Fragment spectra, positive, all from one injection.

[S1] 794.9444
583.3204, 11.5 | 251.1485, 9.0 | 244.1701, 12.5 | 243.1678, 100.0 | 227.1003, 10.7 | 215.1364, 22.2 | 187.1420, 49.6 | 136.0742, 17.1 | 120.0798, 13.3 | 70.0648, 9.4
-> By mass alone: 70.0648 C4H8N+. tR 4.6 min.

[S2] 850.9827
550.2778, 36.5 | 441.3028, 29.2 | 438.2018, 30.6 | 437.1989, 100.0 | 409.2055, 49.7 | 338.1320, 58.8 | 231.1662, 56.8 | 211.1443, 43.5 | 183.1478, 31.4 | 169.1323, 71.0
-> No annotation. tR 4.6 min.

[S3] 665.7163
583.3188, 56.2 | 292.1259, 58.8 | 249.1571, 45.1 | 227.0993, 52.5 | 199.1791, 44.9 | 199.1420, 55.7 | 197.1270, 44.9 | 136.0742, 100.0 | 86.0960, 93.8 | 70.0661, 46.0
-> By mass alone: 86.0960 C5H12N+, 70.0661 C4H8N+. Possible markers: 86.0960 (leucine or isoleucine immonium), 70.0661 (proline immonium). tR 4.5 min.

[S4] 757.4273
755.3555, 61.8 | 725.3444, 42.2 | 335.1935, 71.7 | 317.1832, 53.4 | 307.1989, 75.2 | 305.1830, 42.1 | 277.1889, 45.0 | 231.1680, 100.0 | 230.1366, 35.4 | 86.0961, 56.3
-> By mass alone: 86.0961 C5H12N+. Possible markers: 86.0961 (leucine or isoleucine immonium). tR 4.5 min.

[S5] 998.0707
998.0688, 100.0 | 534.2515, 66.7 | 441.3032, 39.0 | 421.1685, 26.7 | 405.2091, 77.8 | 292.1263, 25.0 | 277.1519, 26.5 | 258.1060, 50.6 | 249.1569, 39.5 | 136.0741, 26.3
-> No confident match or formula. tR 4.5 min.

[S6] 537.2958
409.2083, 12.2 | 337.2494, 20.4 | 292.1269, 26.9 <C14H18N3O4+> | 227.1744, 31.1 <C12H23N2O2+> | 199.1774, 32.8 | 197.1288, 14.5 <C10H17N2O2+> | 181.0950, 26.4 <C9H13N2O2+> | 169.1323, 20.6 <C9H17N2O+> | 136.0743, 100.0 <C8H10NO+> | 86.0957, 39.8 <C5H12N+>
-> Tentative composition C25H41N6O7+. The call may need more than this one scan. Confidence 0.55. tR 4.6 min.
Possible structures for C25H40N6O7 [M+H]+ (probability): CCC(C)C(NC(=O)C1CCCN1C(=O)CNC(=O)C1CCCN1)C(=O)NCC(=O)N1CCCC1C(=O)O: 13%; CC(C)CC(NC(=O)C1CCCN1C(=O)CNC(=O)C1CCCN1)C(=O)NCC(=O)N1CCCC1C(=O)O (in silico): 3%; something else: 84%

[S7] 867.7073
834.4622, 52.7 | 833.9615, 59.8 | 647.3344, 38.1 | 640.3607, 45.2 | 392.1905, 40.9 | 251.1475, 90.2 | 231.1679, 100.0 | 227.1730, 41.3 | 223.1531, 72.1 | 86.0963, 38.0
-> By mass alone: 86.0963 C5H12N+. Possible markers: 86.0963 (leucine or isoleucine immonium). tR 4.6 min.

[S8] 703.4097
647.3340, 46.5 | 421.1680, 53.2 | 292.1262, 84.0 | 258.1059, 31.1 <C10H16N3O5+> | 231.1677, 76.9 <C11H23N2O3+> | 227.1732, 89.5 <C12H23N2O2+> | 199.1783, 85.2 <C11H23N2O+> | 181.0955, 35.8 <C9H13N2O2+> | 136.0741, 100.0 <C8H10NO+> | 86.0960, 72.4 <C5H12N+>
-> Tentative composition C34H60KN6O7+. Another ion of the same compound would help confirm this. Confidence 0.54. tR 4.6 min.

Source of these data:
Organism: Mus musculus
Mass spectrometer: impact
Preparation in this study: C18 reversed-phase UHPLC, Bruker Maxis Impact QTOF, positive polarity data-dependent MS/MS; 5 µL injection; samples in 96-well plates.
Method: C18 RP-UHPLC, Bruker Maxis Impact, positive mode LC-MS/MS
